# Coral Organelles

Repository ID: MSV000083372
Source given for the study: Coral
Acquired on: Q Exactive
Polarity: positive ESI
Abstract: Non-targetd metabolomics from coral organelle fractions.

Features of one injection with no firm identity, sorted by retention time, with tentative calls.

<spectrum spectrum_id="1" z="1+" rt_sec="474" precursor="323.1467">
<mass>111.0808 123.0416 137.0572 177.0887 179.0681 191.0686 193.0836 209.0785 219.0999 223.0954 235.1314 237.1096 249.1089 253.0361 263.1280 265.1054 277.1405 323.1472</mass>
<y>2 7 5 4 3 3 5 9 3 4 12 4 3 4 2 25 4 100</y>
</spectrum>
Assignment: Likely formula C15H24O6 ([M+Na]+, ion C15H24NaO6+). Confidence 0.87.
Peaks:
  323.1472: C15H24NaO6+ (precursor)
  277.1405: C14H22NaO4+ (CH2O2 lost)
  265.1054: C12H18NaO5+ (C3H6O lost)
  263.1280: C15H19O4+ (H5NaO2 lost)
  237.1096: C11H18NaO4+ (C4H6O2 lost)
  235.1314: C12H20NaO3+ (C3H4O3 lost)
  219.0999: C11H16NaO3+
  209.0785: C9H14NaO4+
  193.0836: C9H14NaO3+
  191.0686: C9H12NaO3+
  179.0681: C8H12NaO3+
  177.0887: C9H14NaO2+
  137.0572: C6H10NaO2+
  111.0808: C7H11O+

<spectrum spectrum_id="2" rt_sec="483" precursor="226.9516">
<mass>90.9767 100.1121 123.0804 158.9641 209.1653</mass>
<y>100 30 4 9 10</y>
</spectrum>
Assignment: Likely salt cluster ion: C3H3O6Na4+. Confidence 0.97.

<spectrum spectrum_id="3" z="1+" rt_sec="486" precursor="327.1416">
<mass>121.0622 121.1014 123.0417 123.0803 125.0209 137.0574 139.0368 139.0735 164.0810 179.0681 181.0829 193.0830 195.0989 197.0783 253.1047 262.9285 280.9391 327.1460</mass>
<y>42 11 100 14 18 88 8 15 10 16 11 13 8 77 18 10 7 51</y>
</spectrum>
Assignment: Formula candidates: C14H24NaO7+, score 0.31. Mass differences fit C6H10O4 to 181.0829. Low-mass fragments fit 121.1014 C9H13+.

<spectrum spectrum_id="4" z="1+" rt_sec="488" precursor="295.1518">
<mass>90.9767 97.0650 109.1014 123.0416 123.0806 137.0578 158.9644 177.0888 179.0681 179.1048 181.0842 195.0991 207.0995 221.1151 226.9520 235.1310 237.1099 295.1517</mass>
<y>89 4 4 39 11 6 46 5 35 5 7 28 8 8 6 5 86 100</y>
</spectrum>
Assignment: Best ion formula, uncertain: C14H24NaO5+. Confidence 0.58.
Peaks:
  295.1517: C14H24NaO5+ (precursor)
  237.1099: C11H18NaO4+ (C3H6O lost)
  235.1310: C12H20NaO3+ (C2H4O2 lost)
  221.1151: C11H18NaO3+ (C3H6O2 lost)
  207.0995: C10H16NaO3+ (C4H8O2 lost)
  195.0991: C9H16NaO3+
  181.0842: C8H14NaO3+
  179.1048: C9H16NaO2+
  179.0681: C8H12NaO3+
  177.0888: C9H14NaO2+
  137.0578: C6H10NaO2+
  109.1014: C8H13+
  97.0650: C6H9O+

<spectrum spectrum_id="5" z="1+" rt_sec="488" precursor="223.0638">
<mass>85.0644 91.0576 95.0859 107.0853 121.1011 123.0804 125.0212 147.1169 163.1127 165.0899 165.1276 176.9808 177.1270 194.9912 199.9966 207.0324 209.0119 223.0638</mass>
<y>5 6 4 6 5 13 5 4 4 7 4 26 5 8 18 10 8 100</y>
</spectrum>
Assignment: Low-mass fragments fit 107.0853 C8H11+, 95.0859 C7H11+.

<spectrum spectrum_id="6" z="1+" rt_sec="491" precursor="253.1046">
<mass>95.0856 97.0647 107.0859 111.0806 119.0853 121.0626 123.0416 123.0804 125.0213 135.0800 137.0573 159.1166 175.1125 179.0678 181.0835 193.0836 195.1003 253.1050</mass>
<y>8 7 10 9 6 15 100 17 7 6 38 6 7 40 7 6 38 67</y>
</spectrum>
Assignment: Likely formula C11H18O5 ([M+Na]+, ion C11H18NaO5+). Confidence 0.84.
Peaks:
  253.1050: C11H18NaO5+ (precursor)
  195.1003: C9H16NaO3+ (C2H2O2 lost)
  193.0836: C9H14NaO3+ (C2H4O2 lost)
  181.0835: C8H14NaO3+ (C3H4O2 lost)
  179.0678: C8H12NaO3+ (C3H6O2 lost)
  137.0573: C6H10NaO2+
  135.0800: C9H11O+
  125.0213: C4H6NaO3+
  121.0626: C6H10NaO+
  119.0853: C9H11+
  111.0806: C7H11O+
  107.0859: C8H11+
  97.0647: C6H9O+
  95.0856: C7H11+

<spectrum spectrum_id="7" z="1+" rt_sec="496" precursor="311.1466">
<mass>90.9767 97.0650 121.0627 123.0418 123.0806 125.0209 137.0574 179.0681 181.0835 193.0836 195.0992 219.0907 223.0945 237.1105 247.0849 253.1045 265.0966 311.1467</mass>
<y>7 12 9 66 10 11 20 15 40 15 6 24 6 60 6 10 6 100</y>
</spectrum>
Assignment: Likely formula C14H24O6 ([M+Na]+, ion C14H24NaO6+). Confidence 0.85.
Peaks:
  311.1467: C14H24NaO6+ (precursor)
  253.1045: C11H18NaO5+ (C3H6O lost)
  237.1105: C11H18NaO4+ (C3H6O2 lost)
  223.0945: C10H16NaO4+ (C4H8O2 lost)
  195.0992: C9H16NaO3+
  193.0836: C9H14NaO3+
  181.0835: C8H14NaO3+
  179.0681: C8H12NaO3+
  137.0574: C6H10NaO2+
  125.0209: C4H6NaO3+
  121.0627: C6H10NaO+
  97.0650: C6H9O+

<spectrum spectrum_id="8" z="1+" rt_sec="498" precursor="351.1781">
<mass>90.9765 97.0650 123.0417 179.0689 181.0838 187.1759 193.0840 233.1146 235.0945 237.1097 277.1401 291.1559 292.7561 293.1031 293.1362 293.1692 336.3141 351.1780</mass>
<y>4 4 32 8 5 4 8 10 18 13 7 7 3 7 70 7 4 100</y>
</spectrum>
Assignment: Likely formula C17H28O6 ([M+Na]+, ion C17H28NaO6+). Confidence 0.84.
Peaks:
  351.1780: C17H28NaO6+ (precursor)
  293.1362: C14H22NaO5+ (C3H6O lost)
  291.1559: C15H24NaO4+ (C2H4O2 lost)
  237.1097: C11H18NaO4+
  235.0945: C11H16NaO4+
  233.1146: C12H18NaO3+
  193.0840: C9H14NaO3+
  181.0838: C8H14NaO3+
  179.0689: C8H12NaO3+
  97.0650: C6H9O+

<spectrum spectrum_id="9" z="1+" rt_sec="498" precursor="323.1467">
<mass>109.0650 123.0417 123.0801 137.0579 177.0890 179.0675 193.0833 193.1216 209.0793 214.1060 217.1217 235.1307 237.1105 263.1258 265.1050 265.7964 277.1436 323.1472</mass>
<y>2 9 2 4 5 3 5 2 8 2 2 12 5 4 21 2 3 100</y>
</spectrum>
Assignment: Likely formula C15H24O6 ([M+Na]+, ion C15H24NaO6+). Confidence 0.86.
Peaks:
  323.1472: C15H24NaO6+ (precursor)
  265.1050: C12H18NaO5+ (C3H6O lost)
  263.1258: C13H20NaO4+ (C2H4O2 lost)
  237.1105: C11H18NaO4+ (C4H6O2 lost)
  235.1307: C12H20NaO3+ (C3H4O3 lost)
  217.1217: C14H17O2+
  209.0793: C9H14NaO4+
  193.1216: C12H17O2+
  193.0833: C9H14NaO3+
  179.0675: C8H12NaO3+
  177.0890: C9H14NaO2+
  137.0579: C6H10NaO2+
  109.0650: C7H9O+

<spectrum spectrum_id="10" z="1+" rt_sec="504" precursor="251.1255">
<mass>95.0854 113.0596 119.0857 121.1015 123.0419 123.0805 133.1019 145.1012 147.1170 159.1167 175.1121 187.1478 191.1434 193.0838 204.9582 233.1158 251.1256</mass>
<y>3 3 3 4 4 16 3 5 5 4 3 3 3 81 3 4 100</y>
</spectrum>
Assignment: Likely formula C12H20O4 ([M+Na]+, ion C12H20NaO4+). Confidence 0.71.
Peaks:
  251.1256: C12H20NaO4+ (precursor)
  233.1158: C12H18NaO3+ (H2O lost)
  193.0838: C9H14NaO3+ (C3H6O lost)
  159.1167: C12H15+ (H5NaO4 lost)
  147.1170: C11H15+
  145.1012: C11H13+
  121.1015: C9H13+
  119.0857: C9H11+
  95.0854: C7H11+

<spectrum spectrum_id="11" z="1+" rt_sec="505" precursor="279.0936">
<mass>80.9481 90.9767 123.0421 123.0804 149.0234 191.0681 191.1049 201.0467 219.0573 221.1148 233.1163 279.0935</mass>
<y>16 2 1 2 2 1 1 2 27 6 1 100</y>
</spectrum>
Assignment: The ion is C18H16OP+.

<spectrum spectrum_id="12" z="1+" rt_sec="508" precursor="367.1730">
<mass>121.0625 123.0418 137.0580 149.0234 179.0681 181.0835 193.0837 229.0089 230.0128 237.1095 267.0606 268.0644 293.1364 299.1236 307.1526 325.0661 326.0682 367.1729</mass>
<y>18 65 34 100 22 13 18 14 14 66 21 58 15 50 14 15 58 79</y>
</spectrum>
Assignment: Likely formula C17H28O7 ([M+Na]+, ion C17H28NaO7+). Confidence 0.78.
Peaks:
  367.1729: C17H28NaO7+ (precursor)
  307.1526: C15H24NaO5+ (C2H4O2 lost)
  293.1364: C14H22NaO5+ (C3H6O2 lost)
  237.1095: C11H18NaO4+
  193.0837: C9H14NaO3+
  181.0835: C8H14NaO3+
  179.0681: C8H12NaO3+
  149.0234: C8H5O3+
  137.0580: C6H10NaO2+
  121.0625: C6H10NaO+

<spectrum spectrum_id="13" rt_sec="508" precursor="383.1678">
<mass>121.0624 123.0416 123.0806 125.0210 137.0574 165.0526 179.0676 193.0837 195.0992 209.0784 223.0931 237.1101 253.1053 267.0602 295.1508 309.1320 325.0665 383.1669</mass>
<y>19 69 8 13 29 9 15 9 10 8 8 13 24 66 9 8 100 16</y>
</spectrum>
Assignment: Likely formula C17H28O8 ([M+Na]+, ion C17H28NaO8+). This scan alone may not settle the call. Confidence 0.78.
Peaks:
  383.1669: C17H28NaO8+ (precursor)
  309.1320: C14H22NaO6+ (C3H6O2 lost)
  253.1053: C11H18NaO5+
  237.1101: C11H18NaO4+
  209.0784: C9H14NaO4+
  195.0992: C9H16NaO3+
  193.0837: C9H14NaO3+
  179.0676: C8H12NaO3+
  165.0526: C7H10NaO3+
  137.0574: C6H10NaO2+
  125.0210: C4H6NaO3+
  121.0624: C6H10NaO+

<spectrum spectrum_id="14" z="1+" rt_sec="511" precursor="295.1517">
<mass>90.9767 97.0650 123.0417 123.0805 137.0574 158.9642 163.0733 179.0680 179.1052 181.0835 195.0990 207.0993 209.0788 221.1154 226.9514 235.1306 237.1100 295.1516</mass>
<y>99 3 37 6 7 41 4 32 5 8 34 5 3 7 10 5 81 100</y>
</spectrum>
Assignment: Best ion formula, uncertain: C14H24NaO5+. Confidence 0.58.
Peaks:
  295.1516: C14H24NaO5+ (precursor)
  237.1100: C11H18NaO4+ (C3H6O lost)
  235.1306: C12H20NaO3+ (C2H4O2 lost)
  221.1154: C11H18NaO3+ (C3H6O2 lost)
  207.0993: C10H16NaO3+ (C4H8O2 lost)
  195.0990: C9H16NaO3+
  181.0835: C8H14NaO3+
  179.1052: C9H16NaO2+
  179.0680: C8H12NaO3+
  163.0733: C8H12NaO2+
  137.0574: C6H10NaO2+

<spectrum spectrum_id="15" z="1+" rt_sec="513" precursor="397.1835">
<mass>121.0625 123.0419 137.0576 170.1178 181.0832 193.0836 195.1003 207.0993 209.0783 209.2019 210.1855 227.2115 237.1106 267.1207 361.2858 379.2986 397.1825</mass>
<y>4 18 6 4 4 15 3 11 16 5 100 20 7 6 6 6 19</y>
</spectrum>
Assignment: Likely formula C18H30O8 ([M+Na]+, ion C18H30NaO8+). Much of the strong signal is not assigned to this ion.
